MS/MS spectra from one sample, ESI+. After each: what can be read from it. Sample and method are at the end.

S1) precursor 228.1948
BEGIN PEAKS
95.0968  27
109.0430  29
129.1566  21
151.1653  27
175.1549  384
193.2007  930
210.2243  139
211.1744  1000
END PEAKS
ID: Tentative composition C13H26NO2+. Some main peaks are unassigned, so the spectrum may be mixed. Retention 27.2 min.

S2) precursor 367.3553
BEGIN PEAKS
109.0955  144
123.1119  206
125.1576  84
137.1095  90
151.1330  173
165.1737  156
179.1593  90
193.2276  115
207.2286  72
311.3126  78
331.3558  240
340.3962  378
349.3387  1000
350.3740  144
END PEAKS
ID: Tentative composition C24H47O2+. Some main peaks are unassigned, so the spectrum may be mixed. Retention 27.1 min.

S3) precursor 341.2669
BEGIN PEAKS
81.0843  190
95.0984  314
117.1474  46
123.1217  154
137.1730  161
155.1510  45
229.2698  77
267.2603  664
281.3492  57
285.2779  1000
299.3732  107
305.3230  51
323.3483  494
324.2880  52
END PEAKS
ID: Tentative composition C20H37O4+. Retention 28.3 min.

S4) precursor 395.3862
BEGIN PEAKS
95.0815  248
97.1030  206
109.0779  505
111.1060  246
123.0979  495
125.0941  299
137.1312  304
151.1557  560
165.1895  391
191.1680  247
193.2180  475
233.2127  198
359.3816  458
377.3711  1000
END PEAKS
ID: Tentative composition C26H51O2+. Some main peaks are unassigned, so the spectrum may be mixed. Retention 27.9 min.

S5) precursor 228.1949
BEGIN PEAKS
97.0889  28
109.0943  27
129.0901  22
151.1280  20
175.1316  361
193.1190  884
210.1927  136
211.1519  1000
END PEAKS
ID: Tentative composition C13H26NO2+. Some main peaks are unassigned, so the spectrum may be mixed. Retention 28.2 min.

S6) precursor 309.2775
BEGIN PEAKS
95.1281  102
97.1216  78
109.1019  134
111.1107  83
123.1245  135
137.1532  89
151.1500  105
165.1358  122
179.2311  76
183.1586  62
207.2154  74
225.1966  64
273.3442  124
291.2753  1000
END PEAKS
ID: Tentative composition C20H37O2+. Some main peaks are unassigned, so the spectrum may be mixed. Retention 27.6 min.

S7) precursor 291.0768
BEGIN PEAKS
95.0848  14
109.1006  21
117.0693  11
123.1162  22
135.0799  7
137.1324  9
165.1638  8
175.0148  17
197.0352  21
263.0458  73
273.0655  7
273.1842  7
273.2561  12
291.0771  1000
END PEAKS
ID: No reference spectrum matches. Candidate ion formulas, none certain: C15H16O4P+ (68% of fragment height); C16H16ClO3+ (68% of fragment height). If right, neutral C15H15O4P, [M+H]+. If C15H16O4P+: fragment formulas: 273.0655 C15H14O3P+, 263.0458 C13H12O4P+, 197.0352 C9H10O3P+, 175.0148 C6H8O4P+, 135.0799 C9H11O+, 117.0693 C9H9+, 95.0848 C7H11+. Precursor loses H2O to 273.0655, C2H4 to 263.0458. Retention 27.9 min.

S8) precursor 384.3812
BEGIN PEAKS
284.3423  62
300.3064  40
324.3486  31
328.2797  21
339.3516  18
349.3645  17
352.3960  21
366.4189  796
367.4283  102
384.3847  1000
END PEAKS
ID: Tentative composition C24H50NO2+. This scan alone may not settle the call. Retention 28.9 min.

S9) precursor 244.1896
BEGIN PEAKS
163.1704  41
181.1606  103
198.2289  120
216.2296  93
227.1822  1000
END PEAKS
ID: Tentative composition C13H26NO3+. Some main peaks are unassigned, so the spectrum may be mixed. Retention 27.8 min.

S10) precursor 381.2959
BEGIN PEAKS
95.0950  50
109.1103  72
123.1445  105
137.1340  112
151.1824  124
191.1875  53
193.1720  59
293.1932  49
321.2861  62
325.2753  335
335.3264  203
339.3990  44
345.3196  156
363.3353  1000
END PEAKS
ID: Tentative composition C21H42NaO4+. This scan alone may not settle the call. Retention 28.2 min.

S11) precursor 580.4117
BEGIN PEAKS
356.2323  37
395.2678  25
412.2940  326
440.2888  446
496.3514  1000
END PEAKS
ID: Tentative composition C35H54N3O4+. Confidence 0.64. Retention 27.4 min.
Fragment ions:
412.2940: C25H38N3O2+
440.2888: C26H38N3O3+
496.3514: C30H46N3O3+ (loss of C5H8O)

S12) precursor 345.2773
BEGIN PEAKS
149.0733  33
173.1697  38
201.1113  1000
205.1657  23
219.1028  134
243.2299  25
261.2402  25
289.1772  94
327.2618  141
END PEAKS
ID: Tentative composition C23H37O2+. Retention 28.6 min.

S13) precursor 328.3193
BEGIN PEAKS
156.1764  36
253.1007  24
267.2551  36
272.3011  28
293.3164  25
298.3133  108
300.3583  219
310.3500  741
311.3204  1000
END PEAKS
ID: Composition C20H42NO2+; not identified further. Retention 28.7 min.

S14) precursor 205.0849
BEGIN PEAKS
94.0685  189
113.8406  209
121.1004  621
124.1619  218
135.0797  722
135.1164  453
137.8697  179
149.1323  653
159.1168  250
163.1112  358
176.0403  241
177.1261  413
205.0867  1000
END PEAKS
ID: Composition C12H13O3+; not identified further. This scan alone may not settle the call. Retention 28.0 min.

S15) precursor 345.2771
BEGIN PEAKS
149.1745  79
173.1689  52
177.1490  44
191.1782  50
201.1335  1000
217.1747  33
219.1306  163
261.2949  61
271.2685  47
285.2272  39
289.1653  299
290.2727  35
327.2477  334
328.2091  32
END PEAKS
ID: Composition C23H37O2+; not identified further. This scan alone may not settle the call. Retention 27.7 min.

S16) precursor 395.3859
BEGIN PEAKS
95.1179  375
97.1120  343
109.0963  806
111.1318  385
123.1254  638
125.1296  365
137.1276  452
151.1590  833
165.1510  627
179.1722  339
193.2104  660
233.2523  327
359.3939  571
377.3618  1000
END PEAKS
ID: Composition C26H51O2+; not identified further. This scan alone may not settle the call. Some main peaks are unassigned, so the spectrum may be mixed. Retention 29.0 min.

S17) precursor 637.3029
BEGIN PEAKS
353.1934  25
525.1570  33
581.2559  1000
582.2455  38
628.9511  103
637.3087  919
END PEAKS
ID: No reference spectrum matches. Candidate ion formulas, none certain: C29H49O15+ (58% of fragment height); C27H50NaO15+ (66% of fragment height). Retention 27.2 min.

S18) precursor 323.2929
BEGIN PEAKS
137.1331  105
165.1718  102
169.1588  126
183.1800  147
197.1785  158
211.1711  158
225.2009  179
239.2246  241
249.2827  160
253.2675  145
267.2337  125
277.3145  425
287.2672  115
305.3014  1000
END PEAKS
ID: Composition C21H39O2+; not identified further. This scan alone may not settle the call. Some main peaks are unassigned, so the spectrum may be mixed. Retention 28.7 min.

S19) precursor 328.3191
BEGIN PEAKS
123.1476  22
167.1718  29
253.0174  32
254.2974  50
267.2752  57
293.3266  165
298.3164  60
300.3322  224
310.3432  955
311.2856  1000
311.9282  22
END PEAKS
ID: Composition C20H42NO2+; not identified further. Some main peaks are unassigned, so the spectrum may be mixed. Retention 27.7 min.

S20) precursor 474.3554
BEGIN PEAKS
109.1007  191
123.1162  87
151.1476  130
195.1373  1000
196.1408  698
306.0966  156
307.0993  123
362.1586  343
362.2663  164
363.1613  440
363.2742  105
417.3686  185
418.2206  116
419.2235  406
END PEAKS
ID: Tentative composition C29H48NO4+. Some main peaks are unassigned, so the spectrum may be mixed. Retention 27.1 min.

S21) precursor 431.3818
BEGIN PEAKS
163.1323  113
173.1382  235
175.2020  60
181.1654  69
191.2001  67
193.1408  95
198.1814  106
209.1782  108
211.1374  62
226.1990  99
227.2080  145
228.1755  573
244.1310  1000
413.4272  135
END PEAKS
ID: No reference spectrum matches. No confident formula. Fragments with one fitting formula: 173.1382 C7H17N4O+, 163.1323 C8H19O3+. Retention 28.8 min.

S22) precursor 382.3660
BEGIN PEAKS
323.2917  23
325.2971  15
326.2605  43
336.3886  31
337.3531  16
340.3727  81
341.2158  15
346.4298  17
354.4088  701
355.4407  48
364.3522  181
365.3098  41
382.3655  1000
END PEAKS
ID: Tentative composition C24H48NO2+. This scan alone may not settle the call. Retention 27.9 min.

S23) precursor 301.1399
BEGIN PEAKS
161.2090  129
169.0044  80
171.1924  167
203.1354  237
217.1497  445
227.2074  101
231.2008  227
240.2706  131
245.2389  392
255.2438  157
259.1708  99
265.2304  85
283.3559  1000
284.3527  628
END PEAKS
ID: Tentative composition C16H22NaO4+. This scan alone may not settle the call. Retention 27.5 min.

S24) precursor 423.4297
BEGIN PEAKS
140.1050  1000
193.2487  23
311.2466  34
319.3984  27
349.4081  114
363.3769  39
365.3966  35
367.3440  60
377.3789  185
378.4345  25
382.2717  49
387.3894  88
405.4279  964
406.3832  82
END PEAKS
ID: Tentative composition C27H55N2O+. This scan alone may not settle the call. Retention 28.8 min.

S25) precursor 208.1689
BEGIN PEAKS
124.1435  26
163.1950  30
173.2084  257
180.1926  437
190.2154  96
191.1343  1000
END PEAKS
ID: Composition C13H22NO+; not identified further. This scan alone may not settle the call. Some main peaks are unassigned, so the spectrum may be mixed. Retention 27.2 min.

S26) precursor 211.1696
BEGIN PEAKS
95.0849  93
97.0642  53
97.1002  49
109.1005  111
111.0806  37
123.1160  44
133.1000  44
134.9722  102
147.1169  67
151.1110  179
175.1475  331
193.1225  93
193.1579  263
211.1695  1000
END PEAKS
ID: C13H23O2+; most likely C13H22O2 as [M+H]+. No structure assigned. Confidence 0.89. Retention 27.4 min.
Fragment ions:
95.0849: C7H11+
97.0642: C6H9O+
97.1002: C7H13+
109.1005: C8H13+
111.0806: C7H11O+
123.1160: C9H15+ (loss of C4H8O2)
133.1000: C10H13+ (loss of C3H10O2)
147.1169: C11H15+ (loss of C2H8O2)
151.1110: C10H15O+ (loss of C3H8O)
175.1475: C13H19+ (loss of 2 H2O)
193.1579: C13H21O+ (loss of H2O)
211.1695: C13H23O2+ (precursor)

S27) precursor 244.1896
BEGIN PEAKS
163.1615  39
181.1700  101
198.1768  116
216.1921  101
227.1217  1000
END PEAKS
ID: Composition C13H26NO3+; not identified further. This scan alone may not settle the call. Some main peaks are unassigned, so the spectrum may be mixed. Retention 28.7 min.

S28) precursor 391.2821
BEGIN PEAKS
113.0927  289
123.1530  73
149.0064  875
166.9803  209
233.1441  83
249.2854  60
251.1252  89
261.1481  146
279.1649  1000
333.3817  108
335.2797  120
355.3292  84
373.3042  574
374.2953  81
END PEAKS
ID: Tentative composition C24H39O4+. This scan alone may not settle the call. Some main peaks are unassigned, so the spectrum may be mixed. Retention 28.9 min.

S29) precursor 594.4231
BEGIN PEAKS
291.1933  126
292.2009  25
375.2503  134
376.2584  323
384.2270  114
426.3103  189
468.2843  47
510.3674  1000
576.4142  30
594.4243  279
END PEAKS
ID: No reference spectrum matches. Candidate ion formulas, none certain: C36H56N3O4+ (100% of fragment height). Retention 28.4 min.

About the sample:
Organism: Homo sapiens
Mass spectrometer: LTQ Orbitrap Velos
Sample metadata: treatment: icMERS-CoV infection; time: 12 h; material: primary human microvascular endothelial cells; extract: MPLEx chloroform phase (lipids); method: lipidomics, positive mode, HSS T3 column, LTQ Orbitrap Velos
Dataset: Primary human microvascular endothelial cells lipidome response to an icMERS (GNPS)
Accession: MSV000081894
